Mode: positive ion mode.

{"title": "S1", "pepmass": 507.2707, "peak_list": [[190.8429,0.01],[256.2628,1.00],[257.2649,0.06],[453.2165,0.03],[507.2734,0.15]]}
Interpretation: Tentative composition C29H40NaO6+. Another ion of the same compound would help confirm this. Some main peaks are unassigned, so the spectrum may be mixed. It comes off at 7.8 min.

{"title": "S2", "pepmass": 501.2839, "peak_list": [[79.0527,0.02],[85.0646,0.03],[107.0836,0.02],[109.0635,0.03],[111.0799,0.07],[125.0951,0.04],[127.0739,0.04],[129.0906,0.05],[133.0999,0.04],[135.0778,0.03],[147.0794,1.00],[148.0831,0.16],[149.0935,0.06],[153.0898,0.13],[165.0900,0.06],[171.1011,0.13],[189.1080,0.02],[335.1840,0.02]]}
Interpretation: Tentatively CCCc1ccc(C2OC(C(O)CO)C3OC(c4ccc(CCOC)cc4)OC(CCC)C3O2)cc1 or a related isomer (C29H40O7, [M+H]+). Likely class: Benzene and substituted derivatives. It comes off at 7.2 min.
Peaks:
- 171.1011 C9H15O3+
- 165.0900 C10H13O2+
- 153.0898 C9H13O2+
- 147.0794 C10H11O+
- 133.0999 C10H13+
- 129.0906 C7H13O2+
- 127.0739 C7H11O2+
- 111.0799 C7H11O+
Ranked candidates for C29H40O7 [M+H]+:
- CCCc1ccc(C2OC(C(O)CO)C3OC(c4ccc(CCCO)cc4)OC(CCC)C3O2)cc1 (in silico): 0.09
- CCCc1ccc(C2OC(C(O)CO)C3OC(c4ccc(CCOC)cc4)OC(CCC)C3O2)cc1: 0.03
- other: 0.88

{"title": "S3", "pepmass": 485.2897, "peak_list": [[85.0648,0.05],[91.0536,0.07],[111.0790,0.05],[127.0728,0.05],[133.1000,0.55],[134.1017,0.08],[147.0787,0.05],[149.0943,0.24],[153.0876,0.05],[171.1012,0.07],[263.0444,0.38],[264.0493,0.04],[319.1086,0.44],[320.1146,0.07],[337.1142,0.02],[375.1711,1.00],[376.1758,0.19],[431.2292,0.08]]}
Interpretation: Tentative composition C29H41O6+. A better scan would help confirm this. Some main peaks are unassigned, so the spectrum may be mixed. It comes off at 7.8 min.

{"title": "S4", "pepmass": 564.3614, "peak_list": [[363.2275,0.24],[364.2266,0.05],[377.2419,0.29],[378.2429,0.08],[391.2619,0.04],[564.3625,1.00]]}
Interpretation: Likely formula C28H51N3O7 ([M+Na]+, ion C28H51N3NaO7+). It comes off at 4.5 min.
Peaks:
- 564.3625 C28H51N3NaO7+ precursor
- 364.2266 C19H30N3O4+

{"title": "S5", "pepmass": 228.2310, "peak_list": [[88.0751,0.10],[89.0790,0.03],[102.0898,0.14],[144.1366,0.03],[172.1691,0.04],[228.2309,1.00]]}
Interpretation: Likely formula C14H29NO ([M+H]+, ion C14H30NO+). It comes off at 7.0 min.
Peaks:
- 228.2309 C14H30NO+ precursor
- 172.1691 C10H22NO+ (loss of C4H8)
- 144.1366 C8H18NO+ (loss of C6H12)
- 102.0898 C5H12NO+
- 88.0751 C4H10NO+
Ranked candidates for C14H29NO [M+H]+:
- N-hexyloctanamide, CCCCCCCC(=O)NCCCCCC: 0.43
- Tetradecanamide, CCCCCCCCCCCCCC(N)=O: 0.16
- N-butyldecanamide, CCCCCCCCCC(=O)NCCCC: 0.06
- other: 0.35

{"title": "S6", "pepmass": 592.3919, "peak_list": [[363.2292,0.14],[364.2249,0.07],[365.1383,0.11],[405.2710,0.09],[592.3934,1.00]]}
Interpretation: Tentative composition C30H55N3NaO7+. Another ion of the same compound would help confirm this. It comes off at 5.0 min.

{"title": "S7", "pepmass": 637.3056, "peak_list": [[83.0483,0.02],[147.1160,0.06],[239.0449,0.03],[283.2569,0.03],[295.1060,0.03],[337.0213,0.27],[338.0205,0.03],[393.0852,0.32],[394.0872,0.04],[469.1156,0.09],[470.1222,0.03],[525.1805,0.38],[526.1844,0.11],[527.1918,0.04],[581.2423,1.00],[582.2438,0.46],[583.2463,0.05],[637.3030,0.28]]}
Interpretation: Tentative composition C33H51O8P2+. It comes off at 8.3 min.
Peaks:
- 637.3030 C33H51O8P2+ precursor
- 581.2423 C29H43O8P2+ (loss of C4H8)
- 525.1805 C25H35O8P2+
- 469.1156 C21H27O8P2+
- 393.0852 C15H23O8P2+
- 147.1160 C11H15+
Ranked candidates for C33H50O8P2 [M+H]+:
- CC(C)(C)c1ccc(OP2(=O)OCC3(CO2)COP(=O)(Oc2ccc(C(C)(C)C)cc2C(C)(C)C)OC3)c(C(C)(C)C)c1: 0.47
- other: 0.53

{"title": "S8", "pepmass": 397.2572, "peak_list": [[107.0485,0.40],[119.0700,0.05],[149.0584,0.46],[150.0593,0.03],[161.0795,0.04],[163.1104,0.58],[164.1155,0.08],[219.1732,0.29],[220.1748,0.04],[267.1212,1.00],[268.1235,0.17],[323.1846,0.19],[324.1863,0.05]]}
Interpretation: [M+H]+ of C22H36O6; best candidate, uncertain: CC(C)(C)c1cc(CCC(=O)OCC(CO)(CO)CO)cc(C(C)(C)C)c1O. It comes off at 5.6 min.
Peaks:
- 323.1846 C18H27O5+ (loss of C4H10O)
- 267.1212 C14H19O5+
- 219.1732 C15H23O+
- 163.1104 C11H15O+
- 161.0795 C7H13O4+
- 149.0584 C9H9O2+
- 119.0700 C5H11O3+
- 107.0485 C7H7O+
Ranked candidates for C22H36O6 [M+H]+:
- CC(C)(C)c1cc(CCC(=O)OCC(CO)(CO)CO)cc(C(C)(C)C)c1O: 0.69
- CC(C)(C)c1cc(CCC(=O)C(O)C(CO)(CO)CO)cc(C(C)(C)C)c1O: 0.03
- other: 0.28

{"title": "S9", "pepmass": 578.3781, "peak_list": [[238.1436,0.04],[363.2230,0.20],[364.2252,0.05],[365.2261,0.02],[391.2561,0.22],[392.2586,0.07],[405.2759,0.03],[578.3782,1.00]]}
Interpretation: Likely formula C29H53N3O7 ([M+Na]+, ion C29H53N3NaO7+). It comes off at 4.7 min.
Peaks:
- 578.3782 C29H53N3NaO7+ precursor
- 363.2230 C18H32N2NaO4+

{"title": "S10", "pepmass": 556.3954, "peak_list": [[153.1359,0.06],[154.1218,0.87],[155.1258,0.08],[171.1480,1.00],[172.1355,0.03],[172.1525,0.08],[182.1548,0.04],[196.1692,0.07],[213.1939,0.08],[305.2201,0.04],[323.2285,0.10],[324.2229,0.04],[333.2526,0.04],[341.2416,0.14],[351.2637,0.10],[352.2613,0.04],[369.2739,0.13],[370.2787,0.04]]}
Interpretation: Likely formula C29H53N3O7 ([M+H]+, ion C29H54N3O7+). It comes off at 4.7 min.
Peaks:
- 369.2739 C20H37N2O4+
- 351.2637 C20H35N2O3+
- 341.2416 C18H33N2O4+
- 333.2526 C20H33N2O2+
- 196.1692 C12H22NO+
- 171.1480 C9H19N2O+
- 154.1218 C9H16NO+

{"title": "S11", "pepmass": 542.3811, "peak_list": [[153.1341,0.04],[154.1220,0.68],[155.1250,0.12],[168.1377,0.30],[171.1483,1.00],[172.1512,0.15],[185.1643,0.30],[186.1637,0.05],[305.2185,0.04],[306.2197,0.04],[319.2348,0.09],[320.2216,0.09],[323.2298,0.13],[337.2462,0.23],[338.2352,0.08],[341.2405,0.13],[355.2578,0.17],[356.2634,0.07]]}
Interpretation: Tentative composition C28H52N3O7+. It comes off at 4.5 min.
Peaks:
- 355.2578 C19H35N2O4+
- 341.2405 C18H33N2O4+
- 338.2352 C19H32NO4+
- 185.1643 C10H21N2O+
- 171.1483 C9H19N2O+
- 168.1377 C10H18NO+
- 154.1220 C9H16NO+

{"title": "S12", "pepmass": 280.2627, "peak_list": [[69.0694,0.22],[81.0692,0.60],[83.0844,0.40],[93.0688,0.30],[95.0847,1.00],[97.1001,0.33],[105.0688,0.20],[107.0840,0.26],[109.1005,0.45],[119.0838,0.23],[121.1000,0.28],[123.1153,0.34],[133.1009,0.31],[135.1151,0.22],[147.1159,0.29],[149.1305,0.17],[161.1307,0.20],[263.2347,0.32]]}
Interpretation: A weak lead: FA 18:2 amide, C18H33NO, [M+H]+. It comes off at 7.7 min.
Peaks:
- 263.2347 C18H31O+ (loss of NH3)
- 147.1159 C11H15+
- 133.1009 C10H13+
- 123.1153 C9H15+
- 121.1000 C9H13+
- 109.1005 C8H13+
- 107.0840 C8H11+
- 105.0688 C8H9+
- 97.1001 C7H13+
- 95.0847 C7H11+
- 93.0688 C7H9+
- 83.0844 C6H11+
- 81.0692 C6H9+
- 69.0694 C5H9+

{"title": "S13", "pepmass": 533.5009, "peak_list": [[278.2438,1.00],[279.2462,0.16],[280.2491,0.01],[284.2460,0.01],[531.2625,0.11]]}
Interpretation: [2M+Na]+ of C16H33NO; probably Palmitamide, CCCCCCCCCCCCCCCC(N)=O or a near isomer. Another ion of the same compound would help confirm this. It comes off at 7.8 min.
Peaks:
- 278.2438 C16H33NNaO+

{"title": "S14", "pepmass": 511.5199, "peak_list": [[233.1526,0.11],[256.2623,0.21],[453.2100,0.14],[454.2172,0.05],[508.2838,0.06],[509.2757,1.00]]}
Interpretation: Composition C32H67N2O2+; not identified further. Another ion of the same compound would help confirm this. Some main peaks are unassigned, so the spectrum may be mixed. It comes off at 7.8 min.

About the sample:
Instrument: maXis
Sample: run type: blank; method: C18 RP-UHPLC, positive, Bruker maXis Impact
Project: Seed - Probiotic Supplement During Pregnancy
